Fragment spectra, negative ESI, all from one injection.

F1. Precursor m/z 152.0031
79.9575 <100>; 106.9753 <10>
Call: Reads as inorganic or metal-containing ion. Confidence 0.80. tR 3.7 min.

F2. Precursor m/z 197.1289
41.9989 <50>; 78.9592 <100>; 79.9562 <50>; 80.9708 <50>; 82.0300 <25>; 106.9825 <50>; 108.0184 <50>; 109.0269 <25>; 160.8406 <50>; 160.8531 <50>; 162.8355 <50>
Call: Ion formula probably C10H17N2O2-. May be an in-source fragment. Some main peaks are unassigned, so the spectrum may be mixed. The spectrum may be mixed. tR 3.7 min.

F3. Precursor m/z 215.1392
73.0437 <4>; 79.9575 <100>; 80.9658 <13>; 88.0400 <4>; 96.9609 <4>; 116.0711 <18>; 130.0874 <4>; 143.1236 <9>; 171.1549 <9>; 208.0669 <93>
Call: Ion formula probably C10H19N2O3-. A better scan would help confirm this. Some main peaks are unassigned, so the spectrum may be mixed. tR 3.7 min.

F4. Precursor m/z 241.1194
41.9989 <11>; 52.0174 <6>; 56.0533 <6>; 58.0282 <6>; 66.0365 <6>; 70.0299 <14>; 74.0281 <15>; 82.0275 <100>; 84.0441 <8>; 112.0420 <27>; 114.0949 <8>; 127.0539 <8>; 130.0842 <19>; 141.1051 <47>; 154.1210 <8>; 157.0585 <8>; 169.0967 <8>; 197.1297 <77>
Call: Ion formula C11H17N2O4-; adduct and structure open. A better scan would help confirm this. tR 3.7 min.

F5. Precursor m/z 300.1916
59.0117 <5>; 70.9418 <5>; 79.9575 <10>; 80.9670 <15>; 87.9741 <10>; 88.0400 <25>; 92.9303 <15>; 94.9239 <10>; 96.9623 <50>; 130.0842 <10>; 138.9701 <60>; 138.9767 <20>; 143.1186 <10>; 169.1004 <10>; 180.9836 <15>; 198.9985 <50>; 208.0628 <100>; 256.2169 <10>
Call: Small ions: 88.0400 C3H6NO2-. The spectrum may be mixed. tR 3.7 min.

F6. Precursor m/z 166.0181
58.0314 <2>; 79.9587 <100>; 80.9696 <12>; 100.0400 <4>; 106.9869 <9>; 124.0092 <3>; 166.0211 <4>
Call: Reads as inorganic or metal-containing ion. Confidence 0.80. tR 3.7 min.

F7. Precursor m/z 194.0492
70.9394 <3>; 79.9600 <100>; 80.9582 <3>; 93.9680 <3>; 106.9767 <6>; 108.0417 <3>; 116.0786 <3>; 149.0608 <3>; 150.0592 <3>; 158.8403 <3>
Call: Reads as inorganic or metal-containing ion. Confidence 0.80. tR 3.7 min.

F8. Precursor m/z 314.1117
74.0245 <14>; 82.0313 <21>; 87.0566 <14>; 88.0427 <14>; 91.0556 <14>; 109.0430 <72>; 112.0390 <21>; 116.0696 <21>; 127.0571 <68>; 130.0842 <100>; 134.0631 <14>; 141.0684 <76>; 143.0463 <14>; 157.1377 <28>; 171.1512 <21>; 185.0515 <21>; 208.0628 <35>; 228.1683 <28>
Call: Small ions: 91.0556 C7H7-, 87.0566 C3H7N2O-, 74.0245 C2H4NO2-. The spectrum may be mixed. tR 3.7 min.

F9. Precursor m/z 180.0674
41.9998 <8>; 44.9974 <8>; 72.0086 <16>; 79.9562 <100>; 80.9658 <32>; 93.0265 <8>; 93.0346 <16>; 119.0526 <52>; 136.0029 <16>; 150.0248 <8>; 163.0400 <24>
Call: Ion formula C9H10NO3-; adduct and structure open. May be an in-source fragment. Some main peaks are unassigned, so the spectrum may be mixed. tR 3.7 min.

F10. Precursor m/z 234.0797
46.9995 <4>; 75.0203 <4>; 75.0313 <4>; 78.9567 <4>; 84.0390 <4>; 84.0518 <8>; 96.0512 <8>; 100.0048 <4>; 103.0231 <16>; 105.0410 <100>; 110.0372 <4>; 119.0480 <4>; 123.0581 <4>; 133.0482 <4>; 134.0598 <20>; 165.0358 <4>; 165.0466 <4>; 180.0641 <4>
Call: Ion formula C9H16NO4S-; adduct and structure open. A better scan would help confirm this. Some main peaks are unassigned, so the spectrum may be mixed. tR 3.8 min.

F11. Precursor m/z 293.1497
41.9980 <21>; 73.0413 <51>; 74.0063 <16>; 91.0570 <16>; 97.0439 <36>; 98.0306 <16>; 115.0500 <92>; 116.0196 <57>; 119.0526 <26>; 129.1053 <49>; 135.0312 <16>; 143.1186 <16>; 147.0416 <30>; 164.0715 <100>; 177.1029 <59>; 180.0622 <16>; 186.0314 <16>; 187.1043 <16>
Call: Tentatively H-Tyr-Leu-OH, CC(C)CC(NC(=O)C(N)Cc1ccc(O)cc1)C(=O)O or a related isomer (C15H22N2O4, [M-H]-). Likely class: Carboxylic acids and derivatives. A better scan would help confirm this. Confidence 0.51. The spectrum may be mixed. tR 3.8 min.
Chance of each structure for C15H22N2O4 [M-H]-: H-Tyr-Leu-OH, CC(C)CC(NC(=O)C(N)Cc1ccc(O)cc1)C(=O)O: 51% | H-Tyr-Ile-OH, CCC(C)C(NC(=O)C(N)Cc1ccc(O)cc1)C(=O)O: 30% | not listed: 19%
Peak formulas, by exact mass: 41.9980: CNO- | 73.0413: C2H5N2O- | 115.0500: C4H7N2O2- loss of C11H14O2 | 143.1186: C7H15N2O- loss of C8H6O3 | 147.0416: C4H7N2O4- loss of C11H14 | 164.0715: C9H10NO2- loss of C6H11NO2 | 177.1029: C10H13N2O- loss of C5H8O3

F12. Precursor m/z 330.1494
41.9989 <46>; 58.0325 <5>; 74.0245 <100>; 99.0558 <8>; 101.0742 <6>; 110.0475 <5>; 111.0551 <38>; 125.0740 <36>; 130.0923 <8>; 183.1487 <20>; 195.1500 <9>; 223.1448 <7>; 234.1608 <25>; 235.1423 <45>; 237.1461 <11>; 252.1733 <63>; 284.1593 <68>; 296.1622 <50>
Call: C14H24N3O4S-; most likely C14H25N3O4S as [M-H]-. No structure assigned. Confidence 0.76. tR 3.8 min.
Peak formulas, by exact mass: 41.9989: CNO- | 74.0245: C2H4NO2- | 99.0558: C4H7N2O- | 111.0551: C5H7N2O- | 183.1487: C10H19N2O- loss of C4H5NO3S | 195.1500: C11H19N2O- loss of C3H5NO3S | 223.1448: C12H19N2O2- loss of C2H5NO2S | 234.1608: C13H20N3O- loss of CH4O3S | 252.1733: C13H22N3O2- loss of CH2O2S | 284.1593: C13H22N3O4- loss of CH2S | 296.1622: C14H22N3O4- loss of H2S

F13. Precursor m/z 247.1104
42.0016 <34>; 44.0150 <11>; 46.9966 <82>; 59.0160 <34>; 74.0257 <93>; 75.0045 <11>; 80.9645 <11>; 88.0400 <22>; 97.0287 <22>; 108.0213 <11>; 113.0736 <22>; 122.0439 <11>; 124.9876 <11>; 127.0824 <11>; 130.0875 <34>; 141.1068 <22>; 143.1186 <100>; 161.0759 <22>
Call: Small ions: 88.0400 C3H6NO2-, 74.0257 C2H4NO2-. Formula candidates: C10H19N2O3S-, score 0.20. The spectrum may be mixed. tR 3.8 min.

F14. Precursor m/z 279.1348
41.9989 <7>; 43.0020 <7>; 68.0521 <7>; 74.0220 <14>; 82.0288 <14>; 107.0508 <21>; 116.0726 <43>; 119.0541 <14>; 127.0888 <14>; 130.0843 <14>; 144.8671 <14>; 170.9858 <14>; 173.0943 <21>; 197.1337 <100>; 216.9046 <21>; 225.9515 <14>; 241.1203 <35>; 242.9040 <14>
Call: Ion formula C14H19N2O4-; adduct and structure open. A better scan would help confirm this. Some main peaks are unassigned, so the spectrum may be mixed. tR 3.8 min.

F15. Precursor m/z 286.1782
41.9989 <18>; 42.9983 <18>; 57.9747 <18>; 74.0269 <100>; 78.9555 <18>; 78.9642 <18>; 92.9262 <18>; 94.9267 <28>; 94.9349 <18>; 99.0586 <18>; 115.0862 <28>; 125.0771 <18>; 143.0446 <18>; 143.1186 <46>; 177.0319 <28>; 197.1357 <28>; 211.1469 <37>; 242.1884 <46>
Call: Neutral losses: CO2 to 242.1884, C2H5NO2 to 211.1469. tR 3.8 min.

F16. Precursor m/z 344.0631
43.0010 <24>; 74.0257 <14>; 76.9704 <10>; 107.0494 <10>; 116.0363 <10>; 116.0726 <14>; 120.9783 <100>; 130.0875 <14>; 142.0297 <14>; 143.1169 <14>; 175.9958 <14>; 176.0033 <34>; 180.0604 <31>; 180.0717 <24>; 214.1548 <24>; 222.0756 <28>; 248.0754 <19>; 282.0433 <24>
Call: Small ions: 116.0726 C5H10NO2-, 74.0257 C2H4NO2-. tR 3.8 min.

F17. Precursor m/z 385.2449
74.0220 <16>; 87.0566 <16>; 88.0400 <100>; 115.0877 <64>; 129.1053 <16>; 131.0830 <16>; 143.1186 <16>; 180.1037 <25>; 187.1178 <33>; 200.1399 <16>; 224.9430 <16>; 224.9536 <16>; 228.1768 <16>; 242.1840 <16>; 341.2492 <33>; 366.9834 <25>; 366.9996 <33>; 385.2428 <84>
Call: Ion formula probably C18H33N4O5-. Confidence 0.61. tR 3.8 min.
Peak formulas, by exact mass: 87.0566: C3H7N2O- | 88.0400: C3H6NO2- | 115.0877: C5H11N2O- | 131.0830: C5H11N2O2- | 143.1186: C7H15N2O- | 180.1037: C10H14NO2- | 200.1399: C9H18N3O2- loss of C9H15NO3 | 228.1768: C16H22N- loss of C2H11N3O5 | 385.2428: precursor

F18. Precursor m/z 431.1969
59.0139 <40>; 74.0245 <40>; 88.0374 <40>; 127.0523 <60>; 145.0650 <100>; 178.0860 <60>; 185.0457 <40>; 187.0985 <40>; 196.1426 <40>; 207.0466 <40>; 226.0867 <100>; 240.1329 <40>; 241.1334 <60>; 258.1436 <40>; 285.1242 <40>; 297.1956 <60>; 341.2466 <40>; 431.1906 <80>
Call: Small ions: 74.0245 C2H4NO2-, 59.0139 C2H3O2-. tR 3.8 min.

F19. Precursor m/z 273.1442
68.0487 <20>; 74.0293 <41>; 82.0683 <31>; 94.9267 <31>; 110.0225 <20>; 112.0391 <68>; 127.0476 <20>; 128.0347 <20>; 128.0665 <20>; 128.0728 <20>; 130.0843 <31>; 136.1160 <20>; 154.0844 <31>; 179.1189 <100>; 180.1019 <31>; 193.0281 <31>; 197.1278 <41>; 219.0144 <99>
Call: Unknown. tR 3.8 min.

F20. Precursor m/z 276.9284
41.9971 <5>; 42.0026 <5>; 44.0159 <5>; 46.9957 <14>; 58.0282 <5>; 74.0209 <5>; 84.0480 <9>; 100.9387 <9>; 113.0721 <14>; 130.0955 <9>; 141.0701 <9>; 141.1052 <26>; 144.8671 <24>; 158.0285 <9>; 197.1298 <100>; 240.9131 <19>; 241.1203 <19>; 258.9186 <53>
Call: Neutral losses: H2O to 258.9186. tR 3.8 min.

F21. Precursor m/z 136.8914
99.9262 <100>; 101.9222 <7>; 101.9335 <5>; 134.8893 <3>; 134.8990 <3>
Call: Reads as inorganic or metal-containing ion. Confidence 0.80. tR 3.8 min.

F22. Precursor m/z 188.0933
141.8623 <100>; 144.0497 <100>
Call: Ion formula probably C8H14NO4-. A better scan would help confirm this. Some main peaks are unassigned, so the spectrum may be mixed. tR 3.8 min.

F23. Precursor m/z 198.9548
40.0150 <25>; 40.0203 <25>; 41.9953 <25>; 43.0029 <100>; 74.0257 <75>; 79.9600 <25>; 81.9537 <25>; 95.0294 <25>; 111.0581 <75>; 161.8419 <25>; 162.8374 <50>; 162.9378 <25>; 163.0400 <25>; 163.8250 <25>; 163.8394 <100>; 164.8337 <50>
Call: Not annotated. tR 3.8 min.

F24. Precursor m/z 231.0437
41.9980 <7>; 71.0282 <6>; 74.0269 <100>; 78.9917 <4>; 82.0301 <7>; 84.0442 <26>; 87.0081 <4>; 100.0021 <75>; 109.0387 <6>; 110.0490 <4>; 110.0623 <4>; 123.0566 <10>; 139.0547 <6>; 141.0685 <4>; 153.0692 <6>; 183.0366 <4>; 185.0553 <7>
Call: C8H11N2O4S-; most likely C8H12N2O4S as [M-H]-. No structure assigned. Some main peaks are unassigned, so the spectrum may be mixed. tR 3.8 min.

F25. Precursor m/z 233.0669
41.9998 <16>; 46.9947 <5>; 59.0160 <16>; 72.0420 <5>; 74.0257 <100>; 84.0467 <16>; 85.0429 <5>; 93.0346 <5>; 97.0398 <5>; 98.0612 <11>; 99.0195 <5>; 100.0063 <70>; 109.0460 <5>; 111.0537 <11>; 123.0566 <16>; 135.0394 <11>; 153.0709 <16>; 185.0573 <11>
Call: Small ions: 99.0195 C3H3N2O2-, 84.0467 C4H6NO-, 74.0257 C2H4NO2-. Formula candidates: C10H9N4O3-, score 0.15. tR 3.8 min.

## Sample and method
Source: Homo sapiens
Mass spectrometer: ABI Sciex 6600 TripleTOF
Study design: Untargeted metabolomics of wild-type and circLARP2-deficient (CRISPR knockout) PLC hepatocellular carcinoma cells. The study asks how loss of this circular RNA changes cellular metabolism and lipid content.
Genotype: wild type
Material: Cultured cells
Strain: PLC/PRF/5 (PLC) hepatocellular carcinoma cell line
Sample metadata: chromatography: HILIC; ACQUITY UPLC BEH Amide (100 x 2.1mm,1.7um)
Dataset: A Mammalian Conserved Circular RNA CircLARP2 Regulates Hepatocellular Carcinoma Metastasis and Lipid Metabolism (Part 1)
